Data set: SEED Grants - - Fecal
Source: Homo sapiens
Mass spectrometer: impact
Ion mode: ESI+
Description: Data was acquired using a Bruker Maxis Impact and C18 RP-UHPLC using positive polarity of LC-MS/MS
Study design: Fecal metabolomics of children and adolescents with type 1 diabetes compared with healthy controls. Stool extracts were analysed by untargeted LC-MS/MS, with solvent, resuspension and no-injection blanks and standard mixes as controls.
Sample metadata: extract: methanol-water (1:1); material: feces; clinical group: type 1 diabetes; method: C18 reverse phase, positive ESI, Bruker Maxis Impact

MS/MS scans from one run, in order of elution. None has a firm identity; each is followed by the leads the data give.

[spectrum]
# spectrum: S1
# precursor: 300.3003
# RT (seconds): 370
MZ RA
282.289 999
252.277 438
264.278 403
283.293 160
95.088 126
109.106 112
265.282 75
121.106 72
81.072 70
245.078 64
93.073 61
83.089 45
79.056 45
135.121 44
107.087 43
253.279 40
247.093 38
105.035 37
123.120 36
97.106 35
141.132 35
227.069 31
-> Losses from the precursor: H2O to 282.289, 2 H2O to 264.278. Fragments with one fitting formula: 81.072 C6H9+.

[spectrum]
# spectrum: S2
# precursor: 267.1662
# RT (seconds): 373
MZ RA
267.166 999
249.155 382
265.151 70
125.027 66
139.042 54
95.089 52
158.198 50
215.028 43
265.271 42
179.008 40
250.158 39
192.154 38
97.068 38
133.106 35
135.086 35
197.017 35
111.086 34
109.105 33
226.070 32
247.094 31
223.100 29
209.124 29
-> Losses from the precursor: H2O to 249.155.

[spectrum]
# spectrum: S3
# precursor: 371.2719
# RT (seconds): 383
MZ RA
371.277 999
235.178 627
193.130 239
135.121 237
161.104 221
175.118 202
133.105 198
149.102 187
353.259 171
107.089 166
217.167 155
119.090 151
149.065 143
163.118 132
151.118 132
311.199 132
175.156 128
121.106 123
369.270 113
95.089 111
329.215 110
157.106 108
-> Losses from the precursor: H2O to 353.259.

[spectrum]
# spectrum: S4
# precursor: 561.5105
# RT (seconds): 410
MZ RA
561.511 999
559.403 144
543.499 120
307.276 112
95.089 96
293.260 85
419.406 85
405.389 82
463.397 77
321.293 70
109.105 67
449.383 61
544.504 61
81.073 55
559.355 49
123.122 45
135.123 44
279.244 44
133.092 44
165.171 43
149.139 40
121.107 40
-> Losses from the precursor: H2O to 543.499. Fragments with one fitting formula: 149.139 C5H17N4O+.

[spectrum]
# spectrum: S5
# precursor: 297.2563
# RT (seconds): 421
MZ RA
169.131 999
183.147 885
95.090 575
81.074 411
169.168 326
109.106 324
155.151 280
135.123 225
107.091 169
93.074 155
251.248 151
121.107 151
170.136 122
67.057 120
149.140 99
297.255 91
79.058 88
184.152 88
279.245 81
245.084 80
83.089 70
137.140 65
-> Losses from the precursor: CH2O2 to 251.248.

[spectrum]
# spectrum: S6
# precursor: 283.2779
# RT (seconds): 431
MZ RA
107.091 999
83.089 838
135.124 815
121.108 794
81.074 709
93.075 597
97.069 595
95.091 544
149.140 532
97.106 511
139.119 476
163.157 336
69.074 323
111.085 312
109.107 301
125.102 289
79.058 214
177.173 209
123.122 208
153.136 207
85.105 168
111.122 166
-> Unassigned.

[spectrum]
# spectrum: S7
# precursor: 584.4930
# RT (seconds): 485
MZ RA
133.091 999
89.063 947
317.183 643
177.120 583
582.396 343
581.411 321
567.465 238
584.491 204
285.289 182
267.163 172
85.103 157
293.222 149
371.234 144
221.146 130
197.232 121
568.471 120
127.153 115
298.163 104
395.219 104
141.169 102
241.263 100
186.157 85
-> Losses from the precursor: NH3 to 567.465. Fragments with one fitting formula: 85.103 C6H13+.

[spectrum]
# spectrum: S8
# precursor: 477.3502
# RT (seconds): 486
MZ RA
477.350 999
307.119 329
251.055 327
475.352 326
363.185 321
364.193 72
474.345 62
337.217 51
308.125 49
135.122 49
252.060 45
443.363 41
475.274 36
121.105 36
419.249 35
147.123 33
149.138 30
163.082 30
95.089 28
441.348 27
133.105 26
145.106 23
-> Losses from the precursor: H2S to 443.363. Fragments with one fitting formula: 149.138 C5H17N4O+.
